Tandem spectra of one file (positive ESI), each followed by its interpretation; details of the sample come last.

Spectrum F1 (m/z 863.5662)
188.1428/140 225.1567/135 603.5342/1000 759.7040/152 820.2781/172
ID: Ion C45H84O13P+, likely [M+H]+ of C45H83O13P; structure open. Confidence 0.81.
Fragment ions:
603.5342 C39H71O4+

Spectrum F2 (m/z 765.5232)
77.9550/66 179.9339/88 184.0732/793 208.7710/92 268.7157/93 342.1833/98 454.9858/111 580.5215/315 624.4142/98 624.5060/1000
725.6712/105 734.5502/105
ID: Best ion formula, uncertain: C43H75NO8P+. The selected precursor is its M+1 isotope peak.

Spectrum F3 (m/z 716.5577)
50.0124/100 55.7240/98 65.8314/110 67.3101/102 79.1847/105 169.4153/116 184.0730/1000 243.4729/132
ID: Ion C40H79NO7P+, likely [M+H]+ of C40H78NO7P; structure open. Class: Glycerophospholipids. This scan alone may not settle the call. Confidence 0.88.
Fragment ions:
184.0730 C5H15NO4P+

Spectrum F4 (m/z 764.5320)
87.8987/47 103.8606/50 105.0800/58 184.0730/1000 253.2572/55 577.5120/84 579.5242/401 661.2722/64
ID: Best ion formula, uncertain: C40H77NO10P+. The selected precursor is its M+2 isotope peak. Confidence 0.52.

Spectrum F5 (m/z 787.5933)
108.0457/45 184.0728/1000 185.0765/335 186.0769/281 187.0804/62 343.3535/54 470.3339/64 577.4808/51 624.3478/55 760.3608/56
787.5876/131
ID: Best ion formula, uncertain: C43H84N2O8P+. Another ion of the same compound would help confirm this. Confidence 0.56.
Fragment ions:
184.0728 C5H15NO4P+
577.4808 C36H65O5+
787.5876 C43H84N2O8P+ precursor

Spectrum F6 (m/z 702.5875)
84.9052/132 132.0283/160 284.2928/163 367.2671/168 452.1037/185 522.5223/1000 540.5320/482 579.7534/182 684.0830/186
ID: Tentatively the lipid HexCer 34:0;O2 (C40H79NO8, [M+H]+). Confidence 0.69.
Fragment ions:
132.0283 C4H6NO4+
284.2928 C18H38NO+
367.2671 C18H39O7+
522.5223 C34H68NO2+
540.5320 C34H70NO3+

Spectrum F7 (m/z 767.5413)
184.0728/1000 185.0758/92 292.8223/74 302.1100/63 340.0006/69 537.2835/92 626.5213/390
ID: The ion is C43H77NO8P+. Class: Glycerophospholipids. The selected precursor is its M+1 isotope peak. Confidence 0.97.

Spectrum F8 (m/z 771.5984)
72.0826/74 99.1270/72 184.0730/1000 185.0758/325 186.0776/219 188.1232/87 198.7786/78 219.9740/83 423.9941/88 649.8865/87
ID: Best ion formula, uncertain: C43H84N2O7P+. Another ion of the same compound would help confirm this. Confidence 0.52.
Fragment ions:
184.0730 C5H15NO4P+

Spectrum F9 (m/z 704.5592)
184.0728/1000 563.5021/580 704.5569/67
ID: Likely the lipid PC O-31:1 (C39H78NO7P, [M+H]+). Confidence 0.81.
Fragment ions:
184.0728 C5H15NO4P+
563.5021 C36H67O4+
704.5569 C39H79NO7P+ precursor

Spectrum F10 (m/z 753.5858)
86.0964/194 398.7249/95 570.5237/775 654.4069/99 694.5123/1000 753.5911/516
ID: Losses from the precursor: C3H9N to 694.5123.

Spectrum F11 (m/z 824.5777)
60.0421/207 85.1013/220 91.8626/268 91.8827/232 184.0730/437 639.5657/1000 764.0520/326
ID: Best ion formula, uncertain: C46H83NO9P+.

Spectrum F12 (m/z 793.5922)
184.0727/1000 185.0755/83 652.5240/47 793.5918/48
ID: Likely the lipid PC O-38:6 (C46H82NO7P, [M+H]+). The selected precursor is its M+1 isotope peak. Confidence 0.88.

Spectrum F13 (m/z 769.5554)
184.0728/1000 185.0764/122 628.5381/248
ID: Best ion formula, uncertain: C43H79NO8P+. Class: Glycerophospholipids. The selected precursor is its M+1 isotope peak. Confidence 0.88.

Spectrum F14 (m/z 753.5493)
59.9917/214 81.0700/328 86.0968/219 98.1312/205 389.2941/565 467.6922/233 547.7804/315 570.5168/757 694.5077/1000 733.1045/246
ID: Not annotated.

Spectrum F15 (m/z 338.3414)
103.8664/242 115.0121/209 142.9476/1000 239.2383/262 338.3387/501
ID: Best ion formula, uncertain: C22H44NO+. Much of the strong signal is not assigned to this ion.

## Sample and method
Organism: Homo sapiens
Acquired on: Thermo Q Exactive Orbitrap
Study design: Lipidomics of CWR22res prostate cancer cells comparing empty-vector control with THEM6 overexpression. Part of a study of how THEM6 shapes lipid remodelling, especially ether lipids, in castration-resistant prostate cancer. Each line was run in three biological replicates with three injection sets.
Sample: material: prostate cancer cells; genotype: THEM6 overexpression; strain: CWR22res; extract: butanol-methanol 1:1; condition: CWR22res_T6_OE
Dataset: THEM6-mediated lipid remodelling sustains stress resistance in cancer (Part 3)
